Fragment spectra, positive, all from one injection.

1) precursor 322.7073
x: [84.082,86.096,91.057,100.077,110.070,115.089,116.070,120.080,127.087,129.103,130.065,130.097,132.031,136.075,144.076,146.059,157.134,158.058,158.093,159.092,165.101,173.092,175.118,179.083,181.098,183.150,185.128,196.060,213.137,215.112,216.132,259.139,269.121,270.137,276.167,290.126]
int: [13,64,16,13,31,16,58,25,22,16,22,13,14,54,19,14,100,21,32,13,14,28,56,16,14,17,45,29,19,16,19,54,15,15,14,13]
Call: Small ions: 116.070 C5H10NO2+, 86.096 C5H12N+, 84.082 C5H10N+. Commonly read as 86.096 (leucine or isoleucine immonium), though other structures fit. tR 2.5 min.

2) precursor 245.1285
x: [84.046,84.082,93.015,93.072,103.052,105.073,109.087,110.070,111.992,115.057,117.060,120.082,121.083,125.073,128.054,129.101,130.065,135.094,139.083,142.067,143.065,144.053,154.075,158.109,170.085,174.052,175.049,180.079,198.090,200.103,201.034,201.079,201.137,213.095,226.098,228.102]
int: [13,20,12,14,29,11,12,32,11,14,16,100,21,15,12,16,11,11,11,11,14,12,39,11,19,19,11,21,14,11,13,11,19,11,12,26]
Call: Tentatively cyclo(L-Phe-D-Pro), O=C1NC(Cc2ccccc2)C(=O)N2CCCC12 or a related isomer (C14H16N2O2, [M+H]+). Much of the strong signal is not assigned to this ion. tR 2.8 min.

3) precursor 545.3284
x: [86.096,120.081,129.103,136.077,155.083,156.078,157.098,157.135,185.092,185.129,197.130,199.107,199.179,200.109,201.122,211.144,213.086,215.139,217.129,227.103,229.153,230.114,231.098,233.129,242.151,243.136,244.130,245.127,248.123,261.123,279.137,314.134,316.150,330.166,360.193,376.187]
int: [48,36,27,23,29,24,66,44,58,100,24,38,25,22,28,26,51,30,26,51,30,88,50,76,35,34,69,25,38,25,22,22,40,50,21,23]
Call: Small ions: 86.096 C5H12N+. Commonly read as 86.096 (leucine or isoleucine immonium), though other structures fit. tR 2.9 min.

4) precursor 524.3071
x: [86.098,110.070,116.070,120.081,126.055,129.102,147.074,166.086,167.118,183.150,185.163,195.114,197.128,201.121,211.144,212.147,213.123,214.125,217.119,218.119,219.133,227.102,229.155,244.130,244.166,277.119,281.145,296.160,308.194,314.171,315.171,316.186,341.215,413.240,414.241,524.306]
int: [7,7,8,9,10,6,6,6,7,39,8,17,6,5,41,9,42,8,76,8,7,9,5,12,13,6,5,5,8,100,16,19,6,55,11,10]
annotation: ["C5H12N+","C5H8N3+","C5H10NO2+","C8H10N+","C6H8NO2+","C6H13N2O+",null,"C9H12NO2+","C9H15N2O+","C10H19N2O+",null,"C10H15N2O2+","C10H17N2O2+",null,"C11H19N2O2+",null,"C10H17N2O3+",null,"C9H17N2O4+",null,null,"C10H15N2O4+","C11H21N2O3+","C10H18N3O4+","C11H22N3O3+",null,"C9H21N4O6+",null,null,null,null,null,null,null,null,"C25H42N5O7+ precursor"]
Call: C25H42N5O7+; most likely C25H41N5O7 as [M+H]+. No structure assigned. Likely class: Polypeptides. A better scan would help confirm this. tR 3.0 min.
Possible structures for C25H41N5O7 [M+H]+ (probability): 15% CCC(C)C(NC(=O)C1CCCN1)C(=O)N1CCCC1C(=O)N1CCCC1C(=O)NC(C(=O)O)C(C)O (in silico) | 7% CC(C)CC(NC(=O)C1CCCN1)C(=O)N1CCCC1C(=O)N1CCCC1C(=O)NC(C(=O)O)C(C)O (in silico) | 78% something else

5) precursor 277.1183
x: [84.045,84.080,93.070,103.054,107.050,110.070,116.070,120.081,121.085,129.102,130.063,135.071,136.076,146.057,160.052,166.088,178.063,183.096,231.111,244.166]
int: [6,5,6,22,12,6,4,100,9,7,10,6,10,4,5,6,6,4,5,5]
annotation: ["C4H6NO+","C5H10N+","C7H9+","C8H7+","C7H7O+",null,"C5H10NO2+","C8H10N+",null,"C6H13N2O+",null,null,"C8H10NO+",null,null,null,null,null,"C13H15N2O2+ loss of CH2O2",null]
Call: C14H17N2O4+; most likely C14H16N2O4 as [M+H]+. No structure assigned. Likely class: Carboxylic acids and derivatives. tR 3.1 min.

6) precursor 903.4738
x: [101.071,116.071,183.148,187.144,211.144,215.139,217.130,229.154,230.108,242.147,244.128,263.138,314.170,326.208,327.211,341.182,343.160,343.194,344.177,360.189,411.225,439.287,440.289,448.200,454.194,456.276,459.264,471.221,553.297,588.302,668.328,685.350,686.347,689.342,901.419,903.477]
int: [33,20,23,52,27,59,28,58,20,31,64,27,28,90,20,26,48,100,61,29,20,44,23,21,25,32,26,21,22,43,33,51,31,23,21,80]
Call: Small ions: 116.071 C5H10NO2+, 101.071 C4H9N2O+. tR 3.4 min.

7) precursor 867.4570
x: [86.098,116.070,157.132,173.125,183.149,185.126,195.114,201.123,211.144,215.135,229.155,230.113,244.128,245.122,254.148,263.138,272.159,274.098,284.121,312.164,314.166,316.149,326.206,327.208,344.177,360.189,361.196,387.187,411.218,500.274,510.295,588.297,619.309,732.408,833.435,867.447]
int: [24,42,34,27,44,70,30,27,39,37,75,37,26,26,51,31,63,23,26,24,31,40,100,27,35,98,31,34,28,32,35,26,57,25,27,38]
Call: Small ions: 116.070 C5H10NO2+, 86.098 C5H12N+. Commonly read as 86.098 (leucine or isoleucine immonium), though other structures fit. tR 3.9 min.

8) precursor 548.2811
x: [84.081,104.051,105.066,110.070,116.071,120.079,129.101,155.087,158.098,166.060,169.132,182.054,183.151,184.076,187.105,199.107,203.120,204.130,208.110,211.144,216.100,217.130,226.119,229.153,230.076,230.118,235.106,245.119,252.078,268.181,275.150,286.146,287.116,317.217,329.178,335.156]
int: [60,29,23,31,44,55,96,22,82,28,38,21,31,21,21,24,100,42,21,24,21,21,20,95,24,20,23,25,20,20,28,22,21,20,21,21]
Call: Small ions: 116.071 C5H10NO2+, 84.081 C5H10N+. Commonly read as 84.081 (lysine or pipecolate immonium), though other structures fit. tR 4.2 min.

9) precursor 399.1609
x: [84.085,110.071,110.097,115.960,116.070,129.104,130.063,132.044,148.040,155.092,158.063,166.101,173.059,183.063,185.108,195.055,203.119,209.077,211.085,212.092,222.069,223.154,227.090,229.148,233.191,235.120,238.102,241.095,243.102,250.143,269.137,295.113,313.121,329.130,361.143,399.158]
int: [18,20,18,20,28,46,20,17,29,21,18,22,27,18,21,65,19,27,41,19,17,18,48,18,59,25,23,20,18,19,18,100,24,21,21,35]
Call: Small ions: 116.070 C5H10NO2+. tR 4.4 min.

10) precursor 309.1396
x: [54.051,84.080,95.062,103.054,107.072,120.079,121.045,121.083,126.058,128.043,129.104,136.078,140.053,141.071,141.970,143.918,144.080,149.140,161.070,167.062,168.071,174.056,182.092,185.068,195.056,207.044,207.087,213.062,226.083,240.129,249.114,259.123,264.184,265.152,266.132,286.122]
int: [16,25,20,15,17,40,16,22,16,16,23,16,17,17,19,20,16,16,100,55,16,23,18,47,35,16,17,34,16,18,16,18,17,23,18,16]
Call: Precursor loses HNCO to 266.132, CO2 to 265.152. Small ions: 149.140 C5H17N4O+, 129.104 C6H13N2O+, 95.062 C5H7N2+, 84.080 C5H10N+. Commonly read as 84.080 (lysine or pipecolate immonium), though other structures fit. tR 4.6 min.

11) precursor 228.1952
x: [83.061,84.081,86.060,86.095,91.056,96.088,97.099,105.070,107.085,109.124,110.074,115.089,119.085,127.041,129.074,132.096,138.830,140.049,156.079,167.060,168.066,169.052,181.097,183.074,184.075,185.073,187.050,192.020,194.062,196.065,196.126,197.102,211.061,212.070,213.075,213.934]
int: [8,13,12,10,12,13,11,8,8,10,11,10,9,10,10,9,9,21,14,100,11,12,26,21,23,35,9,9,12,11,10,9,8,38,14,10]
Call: Best ion formula, uncertain: C13H26NO2+. Much of the strong signal is not assigned to this ion. tR 4.7 min.

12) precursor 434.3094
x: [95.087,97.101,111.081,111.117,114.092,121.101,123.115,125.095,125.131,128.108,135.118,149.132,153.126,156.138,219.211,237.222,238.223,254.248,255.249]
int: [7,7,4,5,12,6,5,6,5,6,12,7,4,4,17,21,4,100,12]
annotation: ["C7H11+","C7H13+","C7H11O+","C8H15+","C6H12NO+","C9H13+","C9H15+","C8H13O+",null,"C7H14NO+","C10H15+","C11H17+","C10H17O+","C9H18NO+","C16H27+","C16H29O+",null,"C16H32NO+",null]
Call: Best ion formula, uncertain: C22H44NO7+. tR 5.0 min.

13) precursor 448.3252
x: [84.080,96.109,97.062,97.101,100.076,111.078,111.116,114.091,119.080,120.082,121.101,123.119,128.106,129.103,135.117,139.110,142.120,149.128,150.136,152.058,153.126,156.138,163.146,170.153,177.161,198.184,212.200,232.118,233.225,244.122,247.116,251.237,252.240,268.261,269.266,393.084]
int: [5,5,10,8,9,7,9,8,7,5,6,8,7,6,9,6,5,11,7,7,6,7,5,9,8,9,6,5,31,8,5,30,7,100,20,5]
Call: Precursor loses C6H12O6 to 268.261. Small ions: 119.080 C4H11N2O2+, 111.116 C8H15+, 97.101 C7H13+, 84.080 C5H10N+. tR 5.2 min.

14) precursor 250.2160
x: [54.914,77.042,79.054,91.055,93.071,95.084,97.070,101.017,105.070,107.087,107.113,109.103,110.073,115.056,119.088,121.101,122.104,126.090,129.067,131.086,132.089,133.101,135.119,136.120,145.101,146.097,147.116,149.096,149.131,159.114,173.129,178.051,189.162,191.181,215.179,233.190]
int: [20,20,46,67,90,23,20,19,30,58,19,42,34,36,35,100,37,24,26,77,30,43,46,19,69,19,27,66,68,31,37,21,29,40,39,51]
annotation: [null,null,"C6H7+","C7H7+","C7H9+","C7H11+",null,null,"C8H9+","C8H11+",null,"C8H13+",null,"C9H7+",null,"C9H13+",null,"C7H12NO+",null,"C10H11+",null,"C10H13+",null,null,null,null,"C11H15+","C10H13O+","C11H17+",null,null,null,"C14H21+ loss of C2H7NO","C14H23+ loss of C2H5NO","C16H23+ loss of H2O + NH3","C16H25O+ loss of NH3"]
Call: Best ion formula, uncertain: C16H28NO+. tR 5.3 min.

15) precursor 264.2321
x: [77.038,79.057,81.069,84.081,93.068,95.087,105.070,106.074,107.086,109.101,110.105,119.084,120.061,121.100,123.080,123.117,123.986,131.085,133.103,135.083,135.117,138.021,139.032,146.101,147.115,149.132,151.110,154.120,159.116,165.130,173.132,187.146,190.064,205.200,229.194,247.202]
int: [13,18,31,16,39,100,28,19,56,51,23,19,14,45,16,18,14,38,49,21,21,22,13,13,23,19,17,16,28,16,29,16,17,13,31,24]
annotation: ["C6H5+",null,"C6H9+","C5H10N+","C7H9+","C7H11+","C8H9+",null,"C8H11+","C8H13+",null,"C9H11+",null,"C9H13+","C8H11O+","C9H15+",null,"C10H11+","C10H13+",null,"C10H15+",null,null,null,"C11H15+","C11H17+","C10H15O+",null,null,null,null,"C14H19+ loss of C3H11NO",null,null,"C17H25+ loss of H2O + NH3",null]
Call: Best ion formula, uncertain: C17H30NO+. tR 5.4 min.

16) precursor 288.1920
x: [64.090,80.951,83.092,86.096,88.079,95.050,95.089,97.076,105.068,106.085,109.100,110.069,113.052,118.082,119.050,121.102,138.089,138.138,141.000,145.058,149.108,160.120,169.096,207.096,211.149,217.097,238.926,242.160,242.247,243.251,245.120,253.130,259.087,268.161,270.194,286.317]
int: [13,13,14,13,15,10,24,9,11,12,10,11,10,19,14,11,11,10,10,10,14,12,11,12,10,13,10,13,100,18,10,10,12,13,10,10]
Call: Small ions: 106.085 C4H12NO2+, 86.096 C5H12N+. tR 5.4 min.

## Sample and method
Source given for the study: environmental samples
Acquired on: maXis
Preparation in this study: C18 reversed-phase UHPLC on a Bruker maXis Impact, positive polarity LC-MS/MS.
Material: bacterial isolate
Setting: cave
Data set: Cave Bacteria Metabolic Profiling
Keywords: Cave Bacteria
MassIVE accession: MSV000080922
